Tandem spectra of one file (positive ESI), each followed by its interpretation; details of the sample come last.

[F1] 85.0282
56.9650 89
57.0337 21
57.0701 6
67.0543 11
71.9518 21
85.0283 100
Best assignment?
Likely formula C4H4O2 ([M+H]+, ion C4H5O2+). tR 3.9 min.

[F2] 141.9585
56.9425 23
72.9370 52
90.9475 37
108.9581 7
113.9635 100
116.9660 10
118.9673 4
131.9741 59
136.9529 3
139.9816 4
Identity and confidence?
Likely inorganic or metal-containing ion. tR 3.9 min.

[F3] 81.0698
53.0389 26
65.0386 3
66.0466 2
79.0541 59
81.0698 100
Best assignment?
Ion formula C6H9+; adduct and structure open. tR 3.9 min.

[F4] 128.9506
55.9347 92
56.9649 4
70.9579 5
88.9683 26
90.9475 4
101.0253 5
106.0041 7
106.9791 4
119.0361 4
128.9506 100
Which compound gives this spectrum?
Likely inorganic or metal-containing ion. tR 3.9 min.

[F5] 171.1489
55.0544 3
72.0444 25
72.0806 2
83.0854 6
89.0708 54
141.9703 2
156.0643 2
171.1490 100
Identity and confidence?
Likely formula C9H18N2O ([M+H]+, ion C9H19N2O+). tR 3.9 min.
Possible structures for C9H18N2O [M+H]+ (probability): 3-Cyclohexyl-1,1-dimethylurea, CN(C)C(=O)NC1CCCCC1 (0.28) | not listed (0.72)
Peak formulas, by exact mass: 55.0544 C4H7+ | 72.0444 C3H6NO+ | 83.0854 C6H11+ | 89.0708 C3H9N2O+ | 171.1490 C9H19N2O+ precursor

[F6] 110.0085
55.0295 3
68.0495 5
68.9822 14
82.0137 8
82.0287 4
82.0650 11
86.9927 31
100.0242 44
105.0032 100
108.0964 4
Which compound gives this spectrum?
Probably not a sample metabolite as such: magnesium adduct ion, MgC3H4NO2+. tR 4.0 min.

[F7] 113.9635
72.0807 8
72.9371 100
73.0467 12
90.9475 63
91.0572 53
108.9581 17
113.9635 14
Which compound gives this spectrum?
Probably not a sample metabolite as such: iron adduct ion, FeC2H4NO+. tR 4.0 min.

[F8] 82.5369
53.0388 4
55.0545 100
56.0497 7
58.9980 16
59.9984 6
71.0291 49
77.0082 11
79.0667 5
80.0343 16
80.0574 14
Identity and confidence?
No confident formula. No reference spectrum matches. tR 4.0 min.

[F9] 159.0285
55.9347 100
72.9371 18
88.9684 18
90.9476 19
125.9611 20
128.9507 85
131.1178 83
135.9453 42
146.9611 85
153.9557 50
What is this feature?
Likely inorganic or metal-containing ion. tR 4.0 min.

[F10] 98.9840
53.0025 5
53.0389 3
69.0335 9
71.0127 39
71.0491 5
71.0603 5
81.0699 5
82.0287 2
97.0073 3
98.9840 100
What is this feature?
No confident formula. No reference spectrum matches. tR 4.0 min.

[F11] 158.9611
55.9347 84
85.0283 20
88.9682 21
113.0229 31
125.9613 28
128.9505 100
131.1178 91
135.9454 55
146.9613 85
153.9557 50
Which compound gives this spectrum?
Likely inorganic or metal-containing ion. tR 4.0 min.

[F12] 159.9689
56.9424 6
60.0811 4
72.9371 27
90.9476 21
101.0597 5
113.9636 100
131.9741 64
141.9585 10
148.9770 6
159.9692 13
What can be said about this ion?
Likely inorganic or metal-containing ion. tR 4.0 min.

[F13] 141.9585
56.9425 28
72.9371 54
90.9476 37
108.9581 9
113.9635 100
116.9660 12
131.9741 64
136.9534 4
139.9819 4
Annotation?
Likely inorganic or metal-containing ion. tR 4.0 min.

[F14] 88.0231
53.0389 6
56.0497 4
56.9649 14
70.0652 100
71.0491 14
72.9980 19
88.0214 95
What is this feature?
No confident formula. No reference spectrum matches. tR 4.0 min.

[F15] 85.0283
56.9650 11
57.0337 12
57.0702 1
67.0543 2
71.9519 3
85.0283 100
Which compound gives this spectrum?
Likely formula C4H4O2 ([M+H]+, ion C4H5O2+). tR 4.0 min.

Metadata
Organism or sample type: Homo sapiens
Method: LC-MS/MS positive, data-dependent MS2 setting IE0
Extract: lyophilized
Treatment: omnivore diet
Material: stool
Title: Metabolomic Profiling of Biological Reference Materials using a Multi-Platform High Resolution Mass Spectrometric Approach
